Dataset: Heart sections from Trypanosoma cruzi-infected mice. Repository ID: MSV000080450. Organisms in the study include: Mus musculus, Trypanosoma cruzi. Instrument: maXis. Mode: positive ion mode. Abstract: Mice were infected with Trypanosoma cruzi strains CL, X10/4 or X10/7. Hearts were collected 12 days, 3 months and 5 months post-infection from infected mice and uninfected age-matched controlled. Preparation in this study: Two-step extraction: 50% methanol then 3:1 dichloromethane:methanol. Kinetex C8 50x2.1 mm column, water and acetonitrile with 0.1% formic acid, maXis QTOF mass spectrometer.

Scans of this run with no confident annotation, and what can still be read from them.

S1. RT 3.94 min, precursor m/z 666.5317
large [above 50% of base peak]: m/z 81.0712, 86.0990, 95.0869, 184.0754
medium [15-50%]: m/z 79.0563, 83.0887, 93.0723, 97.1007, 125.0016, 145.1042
Small ions: 97.1007 C7H13+, 95.0869 C7H11+, 81.0712 C6H9+.

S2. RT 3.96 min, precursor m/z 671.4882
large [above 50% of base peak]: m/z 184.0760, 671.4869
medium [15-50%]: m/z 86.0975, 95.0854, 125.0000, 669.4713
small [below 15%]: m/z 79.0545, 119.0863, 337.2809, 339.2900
Small ions: 119.0863 C9H11+, 86.0975 C5H12N+, 79.0545 C6H7+.

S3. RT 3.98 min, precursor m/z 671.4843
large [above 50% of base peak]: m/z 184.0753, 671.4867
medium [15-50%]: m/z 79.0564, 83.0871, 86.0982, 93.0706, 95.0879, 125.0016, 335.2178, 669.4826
Small ions: 93.0706 C7H9+, 83.0871 C6H11+.

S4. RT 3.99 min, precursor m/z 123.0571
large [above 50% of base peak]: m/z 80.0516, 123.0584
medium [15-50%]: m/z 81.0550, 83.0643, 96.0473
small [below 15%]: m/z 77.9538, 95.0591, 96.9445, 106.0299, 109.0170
Precursor loses HCN to 96.0473, HNCO to 80.0516.

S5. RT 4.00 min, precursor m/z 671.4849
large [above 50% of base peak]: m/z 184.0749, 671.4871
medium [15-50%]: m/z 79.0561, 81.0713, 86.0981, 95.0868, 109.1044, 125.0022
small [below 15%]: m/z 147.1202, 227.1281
Small ions: 95.0868 C7H11+, 86.0981 C5H12N+, 81.0713 C6H9+.

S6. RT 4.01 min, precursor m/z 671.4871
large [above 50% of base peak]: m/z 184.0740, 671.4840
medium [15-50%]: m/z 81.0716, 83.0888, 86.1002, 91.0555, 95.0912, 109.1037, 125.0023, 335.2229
Small ions: 81.0716 C6H9+.

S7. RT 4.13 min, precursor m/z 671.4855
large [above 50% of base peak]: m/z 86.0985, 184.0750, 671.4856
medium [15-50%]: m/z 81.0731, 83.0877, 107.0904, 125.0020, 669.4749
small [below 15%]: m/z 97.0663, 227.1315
Small ions: 97.0663 C6H9O+.

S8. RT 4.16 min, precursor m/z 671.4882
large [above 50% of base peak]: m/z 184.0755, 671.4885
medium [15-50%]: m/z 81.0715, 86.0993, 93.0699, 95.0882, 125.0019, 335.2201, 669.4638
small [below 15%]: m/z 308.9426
Small ions: 81.0715 C6H9+.

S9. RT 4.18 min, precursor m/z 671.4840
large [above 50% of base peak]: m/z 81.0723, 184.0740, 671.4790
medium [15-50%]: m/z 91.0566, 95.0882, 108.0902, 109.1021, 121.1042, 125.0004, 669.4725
Small ions: 109.1021 C8H13+.

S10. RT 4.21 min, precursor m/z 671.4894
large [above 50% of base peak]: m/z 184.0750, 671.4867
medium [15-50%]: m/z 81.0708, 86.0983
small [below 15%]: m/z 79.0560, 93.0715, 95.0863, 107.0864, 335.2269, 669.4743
Small ions: 107.0864 C8H11+, 95.0863 C7H11+, 93.0715 C7H9+, 81.0708 C6H9+.

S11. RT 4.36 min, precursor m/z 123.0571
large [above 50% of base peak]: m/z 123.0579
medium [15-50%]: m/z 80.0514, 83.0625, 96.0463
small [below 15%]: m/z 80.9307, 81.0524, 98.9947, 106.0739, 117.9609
Precursor loses HCN to 96.0463, HNCO to 80.0514.

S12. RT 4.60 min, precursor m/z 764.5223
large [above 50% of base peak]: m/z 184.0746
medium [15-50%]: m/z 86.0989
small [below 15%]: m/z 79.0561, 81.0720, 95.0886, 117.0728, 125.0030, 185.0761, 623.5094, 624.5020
Composition C43H75NO8P+; not identified further. Class: Glycerophospholipids. This scan alone may not settle the call.

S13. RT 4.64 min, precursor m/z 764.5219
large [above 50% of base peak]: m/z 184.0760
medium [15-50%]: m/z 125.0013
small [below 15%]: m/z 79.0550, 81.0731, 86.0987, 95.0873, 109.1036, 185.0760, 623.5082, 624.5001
Main product ions: 623.5082 C41H67O4+, 184.0760 C12H10NO+, 125.0013 C2H6O4P+, 79.0550 C6H7+. Ion formula probably C43H75NO8P+. Class: Glycerophospholipids.

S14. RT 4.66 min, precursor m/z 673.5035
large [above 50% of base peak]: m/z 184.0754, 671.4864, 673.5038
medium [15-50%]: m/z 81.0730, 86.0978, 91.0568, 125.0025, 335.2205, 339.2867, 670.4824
Small ions: 86.0978 C5H12N+.

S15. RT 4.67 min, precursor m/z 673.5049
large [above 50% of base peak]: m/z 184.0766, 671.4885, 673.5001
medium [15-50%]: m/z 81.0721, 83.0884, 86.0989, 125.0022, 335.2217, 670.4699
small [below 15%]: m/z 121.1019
Small ions: 121.1019 C9H13+.

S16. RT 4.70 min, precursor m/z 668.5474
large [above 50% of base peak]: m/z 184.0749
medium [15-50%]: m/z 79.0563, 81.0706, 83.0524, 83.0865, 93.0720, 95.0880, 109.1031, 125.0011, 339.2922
Small ions: 83.0865 C6H11+, 81.0706 C6H9+.

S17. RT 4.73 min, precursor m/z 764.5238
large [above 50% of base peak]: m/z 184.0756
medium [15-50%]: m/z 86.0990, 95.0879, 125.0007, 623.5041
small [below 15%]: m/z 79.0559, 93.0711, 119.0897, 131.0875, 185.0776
Ion formula probably C43H75NO8P+. Class: Glycerophospholipids.

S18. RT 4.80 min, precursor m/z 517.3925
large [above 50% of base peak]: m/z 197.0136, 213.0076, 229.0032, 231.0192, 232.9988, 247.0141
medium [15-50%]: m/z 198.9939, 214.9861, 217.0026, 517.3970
Unassigned.

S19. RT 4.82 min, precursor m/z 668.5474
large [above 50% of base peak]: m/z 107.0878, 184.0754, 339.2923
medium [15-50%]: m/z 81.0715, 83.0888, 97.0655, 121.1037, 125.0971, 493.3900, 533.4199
Small ions: 81.0715 C6H9+.

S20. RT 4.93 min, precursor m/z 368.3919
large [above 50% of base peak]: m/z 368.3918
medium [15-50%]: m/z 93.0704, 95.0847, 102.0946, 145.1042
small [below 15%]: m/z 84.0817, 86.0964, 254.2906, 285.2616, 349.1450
Small ions: 93.0704 C7H9+, 86.0964 C5H12N+, 84.0817 C5H10N+. Often a marker: 86.0964 (leucine or isoleucine immonium), 84.0817 (lysine or pipecolate immonium); isomers are possible.

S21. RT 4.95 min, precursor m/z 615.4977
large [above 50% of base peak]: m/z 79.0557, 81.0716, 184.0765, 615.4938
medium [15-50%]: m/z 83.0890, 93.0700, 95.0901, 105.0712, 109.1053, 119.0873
Small ions: 79.0557 C6H7+.

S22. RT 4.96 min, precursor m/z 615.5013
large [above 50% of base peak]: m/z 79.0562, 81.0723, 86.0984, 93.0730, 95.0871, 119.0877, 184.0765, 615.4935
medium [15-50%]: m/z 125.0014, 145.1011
Small ions: 95.0871 C7H11+.

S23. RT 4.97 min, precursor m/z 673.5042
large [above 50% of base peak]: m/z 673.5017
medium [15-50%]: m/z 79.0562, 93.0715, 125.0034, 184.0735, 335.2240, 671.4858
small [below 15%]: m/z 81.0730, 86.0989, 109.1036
Small ions: 93.0715 C7H9+.

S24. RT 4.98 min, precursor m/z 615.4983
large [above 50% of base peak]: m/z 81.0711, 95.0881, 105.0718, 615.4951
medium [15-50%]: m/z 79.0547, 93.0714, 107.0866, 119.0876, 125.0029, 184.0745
Small ions: 107.0866 C8H11+, 93.0714 C7H9+, 81.0711 C6H9+, 79.0547 C6H7+.

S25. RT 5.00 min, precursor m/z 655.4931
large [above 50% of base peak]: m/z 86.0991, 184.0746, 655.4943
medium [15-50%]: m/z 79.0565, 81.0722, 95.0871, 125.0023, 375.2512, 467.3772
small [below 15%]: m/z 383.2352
Small ions: 95.0871 C7H11+.

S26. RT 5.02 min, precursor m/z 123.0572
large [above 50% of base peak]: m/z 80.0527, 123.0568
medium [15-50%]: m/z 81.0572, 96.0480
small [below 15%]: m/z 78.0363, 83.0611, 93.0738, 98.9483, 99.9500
Precursor loses CH3NO to 78.0363. Small ions: 83.0611 C4H7N2+.

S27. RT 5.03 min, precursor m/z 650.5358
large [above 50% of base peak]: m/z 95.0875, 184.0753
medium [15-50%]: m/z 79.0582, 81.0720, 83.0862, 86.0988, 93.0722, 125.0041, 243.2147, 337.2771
Small ions: 83.0862 C6H11+.

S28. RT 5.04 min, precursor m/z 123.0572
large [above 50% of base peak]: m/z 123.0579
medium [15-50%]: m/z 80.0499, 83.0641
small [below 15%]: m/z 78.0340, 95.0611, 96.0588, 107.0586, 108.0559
Small ions: 95.0611 C5H7N2+, 80.0499 C5H6N+, 78.0340 C5H4N+.

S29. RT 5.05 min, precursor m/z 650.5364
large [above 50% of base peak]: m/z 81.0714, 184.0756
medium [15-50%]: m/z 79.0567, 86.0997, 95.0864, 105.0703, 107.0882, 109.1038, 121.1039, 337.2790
Small ions: 105.0703 C8H9+, 95.0864 C7H11+, 81.0714 C6H9+.

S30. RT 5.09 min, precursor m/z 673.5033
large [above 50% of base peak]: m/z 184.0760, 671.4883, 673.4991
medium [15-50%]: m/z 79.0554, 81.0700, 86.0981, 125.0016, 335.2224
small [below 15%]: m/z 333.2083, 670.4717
Small ions: 86.0981 C5H12N+, 79.0554 C6H7+.

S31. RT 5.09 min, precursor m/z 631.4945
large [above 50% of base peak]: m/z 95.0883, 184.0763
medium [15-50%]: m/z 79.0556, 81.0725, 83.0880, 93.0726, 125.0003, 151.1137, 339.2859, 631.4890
Small ions: 79.0556 C6H7+.

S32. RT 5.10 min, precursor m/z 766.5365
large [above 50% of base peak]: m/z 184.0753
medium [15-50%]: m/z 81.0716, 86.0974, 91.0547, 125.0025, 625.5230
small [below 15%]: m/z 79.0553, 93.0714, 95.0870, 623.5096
Composition C43H77NO8P+; not identified further. This scan alone may not settle the call.

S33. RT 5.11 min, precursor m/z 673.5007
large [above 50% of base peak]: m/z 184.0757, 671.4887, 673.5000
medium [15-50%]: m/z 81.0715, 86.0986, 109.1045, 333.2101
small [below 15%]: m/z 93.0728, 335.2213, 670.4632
Small ions: 81.0715 C6H9+.

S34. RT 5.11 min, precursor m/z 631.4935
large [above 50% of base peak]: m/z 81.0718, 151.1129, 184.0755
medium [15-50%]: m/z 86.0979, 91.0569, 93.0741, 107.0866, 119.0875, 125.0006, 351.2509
Small ions: 107.0866 C8H11+, 86.0979 C5H12N+.
